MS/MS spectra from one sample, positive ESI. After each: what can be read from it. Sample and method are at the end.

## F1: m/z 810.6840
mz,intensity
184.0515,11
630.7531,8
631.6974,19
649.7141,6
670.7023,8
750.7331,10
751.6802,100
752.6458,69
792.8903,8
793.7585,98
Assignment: Composition C48H92NO8+; not identified further. A better scan would help confirm this. It comes off at 1409 s.

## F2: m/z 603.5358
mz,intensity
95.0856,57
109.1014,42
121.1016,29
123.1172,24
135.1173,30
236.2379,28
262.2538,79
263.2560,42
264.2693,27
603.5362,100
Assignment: Ion formula probably C39H71O4+. A better scan would help confirm this. Estimated probability 0.85. It comes off at 1416 s.
Annotated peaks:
603.5362 C39H71O4+ (precursor)
135.1173 C10H15+
123.1172 C9H15+
121.1016 C9H13+
109.1014 C8H13+
95.0856 C7H11+

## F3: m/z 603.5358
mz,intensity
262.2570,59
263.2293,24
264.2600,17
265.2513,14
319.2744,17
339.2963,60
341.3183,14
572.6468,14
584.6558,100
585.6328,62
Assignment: Ion formula probably C39H71O4+. Much of the strong signal is not assigned to this ion. It comes off at 1416 s.

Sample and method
Organism or sample type: Homo sapiens
Acquired on: LTQ Velos ETD
Study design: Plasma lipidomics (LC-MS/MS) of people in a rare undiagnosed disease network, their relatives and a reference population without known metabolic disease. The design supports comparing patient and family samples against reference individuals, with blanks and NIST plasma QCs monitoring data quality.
Method: LC-MS/MS lipidomics positive mode
Material: blood plasma
Clinical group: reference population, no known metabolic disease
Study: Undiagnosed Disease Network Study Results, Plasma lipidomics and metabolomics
